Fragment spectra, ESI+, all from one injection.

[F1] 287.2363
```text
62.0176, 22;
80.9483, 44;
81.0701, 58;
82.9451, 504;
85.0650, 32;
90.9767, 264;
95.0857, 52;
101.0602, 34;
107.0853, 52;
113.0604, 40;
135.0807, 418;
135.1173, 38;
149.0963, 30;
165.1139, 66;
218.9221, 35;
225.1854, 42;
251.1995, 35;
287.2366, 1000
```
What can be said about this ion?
Likely formula C20H30O ([M+H]+, ion C20H31O+). Retention 303 s.

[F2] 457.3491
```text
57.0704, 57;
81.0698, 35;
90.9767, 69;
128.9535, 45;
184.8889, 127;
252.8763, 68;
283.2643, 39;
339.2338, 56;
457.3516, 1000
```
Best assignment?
Ion formula probably C24H50NaO6+. Another ion of the same compound would help confirm this. Retention 304 s.

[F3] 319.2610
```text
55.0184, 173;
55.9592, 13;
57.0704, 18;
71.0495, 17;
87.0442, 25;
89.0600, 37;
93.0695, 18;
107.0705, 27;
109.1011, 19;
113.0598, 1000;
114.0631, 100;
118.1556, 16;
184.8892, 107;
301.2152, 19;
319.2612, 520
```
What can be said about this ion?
Ion formula probably C19H36NaO2+. Another ion of the same compound would help confirm this. Retention 304 s.
Peak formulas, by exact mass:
  m/z 55.0184 C3H3O+
  m/z 113.0598 C6H9O2+
  m/z 319.2612 precursor

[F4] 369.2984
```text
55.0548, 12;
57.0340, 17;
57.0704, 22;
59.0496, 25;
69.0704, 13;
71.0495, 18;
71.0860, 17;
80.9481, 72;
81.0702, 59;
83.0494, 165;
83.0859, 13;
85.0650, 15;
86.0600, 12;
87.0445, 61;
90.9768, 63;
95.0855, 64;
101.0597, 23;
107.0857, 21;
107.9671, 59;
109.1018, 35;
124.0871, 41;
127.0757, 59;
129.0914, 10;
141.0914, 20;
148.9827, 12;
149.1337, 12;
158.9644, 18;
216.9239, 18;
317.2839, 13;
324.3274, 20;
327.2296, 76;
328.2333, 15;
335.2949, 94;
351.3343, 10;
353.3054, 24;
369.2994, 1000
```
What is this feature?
Ion formula probably C22H41O4+. A better scan would help confirm this. Retention 304 s.
Peak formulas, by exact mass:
  m/z 55.0548 C4H7+
  m/z 57.0340 C3H5O+
  m/z 57.0704 C4H9+
  m/z 59.0496 C3H7O+
  m/z 69.0704 C5H9+
  m/z 71.0495 C4H7O+
  m/z 71.0860 C5H11+
  m/z 81.0702 C6H9+
  m/z 83.0494 C5H7O+
  m/z 83.0859 C6H11+
  m/z 85.0650 C5H9O+
  m/z 87.0445 C4H7O2+
  m/z 95.0855 C7H11+
  m/z 101.0597 C5H9O2+
  m/z 107.0857 C8H11+
  m/z 109.1018 C8H13+
  m/z 127.0757 C7H11O2+
  m/z 129.0914 C7H13O2+
  m/z 141.0914 C8H13O2+
  m/z 149.1337 C11H17+
  m/z 369.2994 precursor

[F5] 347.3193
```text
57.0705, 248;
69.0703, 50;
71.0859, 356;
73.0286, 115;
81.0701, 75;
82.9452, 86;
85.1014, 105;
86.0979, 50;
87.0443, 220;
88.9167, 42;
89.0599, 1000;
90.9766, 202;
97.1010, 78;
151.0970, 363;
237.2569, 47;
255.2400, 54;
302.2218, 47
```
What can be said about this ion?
Low-mass fragments fit 97.1010 C7H13+, 89.0599 C4H9O2+, 87.0443 C4H7O2+, 85.1014 C6H13+, 81.0701 C6H9+, 73.0286 C3H5O2+, 71.0859 C5H11+, 69.0703 C5H9+, 57.0705 C4H9+. Often a marker: 89.0599 (polyethylene glycol unit); isomers are possible. Formula: undetermined. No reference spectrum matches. Retention 305 s.

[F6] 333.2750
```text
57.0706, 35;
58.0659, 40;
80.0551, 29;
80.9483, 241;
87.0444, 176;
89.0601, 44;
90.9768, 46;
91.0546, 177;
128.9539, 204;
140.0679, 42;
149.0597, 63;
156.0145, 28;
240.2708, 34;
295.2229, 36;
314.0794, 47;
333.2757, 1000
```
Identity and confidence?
Low-mass fragments fit 91.0546 C7H7+, 89.0601 C4H9O2+, 87.0444 C4H7O2+, 58.0659 C3H8N+, 57.0706 C4H9+. Often a marker: 91.0546 (benzyl or tropylium), 89.0601 (polyethylene glycol unit); isomers are possible. Formula: undetermined. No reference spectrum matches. Retention 305 s.

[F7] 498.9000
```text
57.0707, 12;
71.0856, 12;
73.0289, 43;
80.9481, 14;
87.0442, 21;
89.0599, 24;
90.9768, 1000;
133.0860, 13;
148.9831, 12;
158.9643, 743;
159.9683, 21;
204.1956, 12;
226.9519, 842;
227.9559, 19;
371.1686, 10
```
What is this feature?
Likely salt cluster ion: C7H3O10F6Na6+. Retention 307 s.

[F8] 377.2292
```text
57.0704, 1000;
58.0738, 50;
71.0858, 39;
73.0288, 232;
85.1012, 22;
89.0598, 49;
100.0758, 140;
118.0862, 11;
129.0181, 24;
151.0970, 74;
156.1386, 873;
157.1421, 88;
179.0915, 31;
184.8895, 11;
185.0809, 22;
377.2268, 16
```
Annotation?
Ion formula probably C29H29+. May be an in-source fragment. Much of the strong signal is not assigned to this ion. Retention 307 s.

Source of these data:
MS platform: Q Exactive
Method: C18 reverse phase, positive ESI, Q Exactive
Run type: blank
Accession: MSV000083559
